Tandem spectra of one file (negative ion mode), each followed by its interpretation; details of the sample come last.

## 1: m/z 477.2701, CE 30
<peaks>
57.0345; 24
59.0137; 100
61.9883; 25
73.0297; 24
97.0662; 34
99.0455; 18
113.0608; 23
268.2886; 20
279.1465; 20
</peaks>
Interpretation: Ion formula probably C23H41O10-. Another ion of the same compound would help confirm this. Confidence 0.81. The spectrum may be mixed. RT = 16.2 min.
Peaks: m/z 57.0345 C3H5O-; m/z 59.0137 C2H3O2-; m/z 73.0297 C3H5O2-; m/z 97.0662 C6H9O-; m/z 99.0455 C5H7O2-; m/z 113.0608 C6H9O2-

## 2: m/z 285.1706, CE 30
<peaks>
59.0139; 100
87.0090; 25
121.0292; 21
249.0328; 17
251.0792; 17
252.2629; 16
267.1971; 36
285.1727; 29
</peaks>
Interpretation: Ion formula probably C15H25O5-. Confidence 0.62. The spectrum may be mixed. RT = 16.2 min.
Peaks: m/z 59.0139 C2H3O2-; m/z 87.0090 C3H3O3-; m/z 121.0292 C7H5O2-; m/z 285.1727 precursor

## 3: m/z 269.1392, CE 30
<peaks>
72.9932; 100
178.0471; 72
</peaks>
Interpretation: The ion is C14H21O5-. A better scan would help confirm this. Confidence 0.91. The spectrum may be mixed. RT = 16.2 min.
Peaks: m/z 72.9932 C2HO3-

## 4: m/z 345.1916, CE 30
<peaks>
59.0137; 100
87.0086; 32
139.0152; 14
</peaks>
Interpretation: Ion formula probably C17H29O7-. Confidence 0.83. The spectrum may be mixed. RT = 16.2 min.
Peaks: m/z 59.0137 C2H3O2-; m/z 87.0086 C3H3O3-

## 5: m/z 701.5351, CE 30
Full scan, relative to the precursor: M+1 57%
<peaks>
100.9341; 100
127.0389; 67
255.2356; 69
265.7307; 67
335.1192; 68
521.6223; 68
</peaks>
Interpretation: Ion formula probably C43H73O7-. A better scan would help confirm this. Some main peaks are unassigned, so the spectrum may be mixed. RT = 16.2 min

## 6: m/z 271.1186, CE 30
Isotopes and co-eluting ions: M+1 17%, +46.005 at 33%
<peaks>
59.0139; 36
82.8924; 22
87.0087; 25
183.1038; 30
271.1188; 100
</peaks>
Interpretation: The ion is C13H19O6-. A better scan would help confirm this. Confidence 0.97. RT = 16.2 min.
Peaks: m/z 59.0139 C2H3O2-; m/z 87.0087 C3H3O3-; m/z 271.1188 precursor

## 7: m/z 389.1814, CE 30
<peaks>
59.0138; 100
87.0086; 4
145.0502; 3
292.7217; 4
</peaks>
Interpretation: Ion formula probably C18H29O9-. Confidence 0.88. The spectrum may be mixed. RT = 16.2 min.
Peaks: m/z 59.0138 C2H3O2-; m/z 87.0086 C3H3O3-

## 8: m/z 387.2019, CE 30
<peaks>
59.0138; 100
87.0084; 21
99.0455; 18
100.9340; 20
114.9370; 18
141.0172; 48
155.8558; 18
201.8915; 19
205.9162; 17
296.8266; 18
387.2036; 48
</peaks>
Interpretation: The ion is C19H31O8-. A better scan would help confirm this. The spectrum may be mixed. RT = 16.2 min

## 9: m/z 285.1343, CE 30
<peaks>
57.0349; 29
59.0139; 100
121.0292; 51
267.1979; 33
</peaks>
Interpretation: Ion formula probably C14H21O6-. Confidence 0.85. The spectrum may be mixed. RT = 16.2 min.
Peaks: m/z 57.0349 C3H5O-; m/z 59.0139 C2H3O2-; m/z 121.0292 C7H5O2-

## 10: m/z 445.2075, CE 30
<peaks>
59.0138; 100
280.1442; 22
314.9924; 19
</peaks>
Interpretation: Ion formula probably C21H33O10-. A better scan would help confirm this. Confidence 0.79. The spectrum may be mixed. RT = 16.2 min.
Peaks: m/z 59.0138 C2H3O2-

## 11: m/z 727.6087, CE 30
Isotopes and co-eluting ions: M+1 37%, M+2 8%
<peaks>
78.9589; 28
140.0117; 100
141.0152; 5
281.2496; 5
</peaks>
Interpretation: Ion formula probably C43H83O8-. Another ion of the same compound would help confirm this. Confidence 0.71. RT = 16.2 min.
Peaks: m/z 140.0117 C6H4O4-•

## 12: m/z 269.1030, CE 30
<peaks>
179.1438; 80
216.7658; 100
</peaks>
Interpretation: Ion formula probably C13H17O6-. A better scan would help confirm this. The spectrum may be mixed. RT = 16.2 min

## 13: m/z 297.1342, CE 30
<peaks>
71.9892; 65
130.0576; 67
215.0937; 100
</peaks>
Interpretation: Ion formula probably C15H21O6-. A better scan would help confirm this. The spectrum may be mixed. RT = 16.2 min

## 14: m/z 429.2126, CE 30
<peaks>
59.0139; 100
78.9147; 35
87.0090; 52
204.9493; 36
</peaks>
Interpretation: Ion formula probably C21H33O9-. A better scan would help confirm this. Confidence 0.84. The spectrum may be mixed. RT = 16.2 min.
Peaks: m/z 59.0139 C2H3O2-; m/z 87.0090 C3H3O3-

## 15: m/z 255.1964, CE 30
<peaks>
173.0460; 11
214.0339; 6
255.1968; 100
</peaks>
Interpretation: The ion is C15H27O3-. A better scan would help confirm this. The spectrum may be mixed. RT = 16.2 min

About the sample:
Organism: Caenorhabditis elegans
MS platform: Thermo Orbitrap ID-X Tribrid
Study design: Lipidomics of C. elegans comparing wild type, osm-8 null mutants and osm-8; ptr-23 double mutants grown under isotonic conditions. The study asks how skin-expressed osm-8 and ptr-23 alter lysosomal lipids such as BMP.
Material: whole worms (day 1 adults)
Method: negative mode lipidomics, C18
Medium: NGM plates with OP50, 51 mM NaCl
Genotype: osm-8(dr170) mutant
Time: day 1 adult
Data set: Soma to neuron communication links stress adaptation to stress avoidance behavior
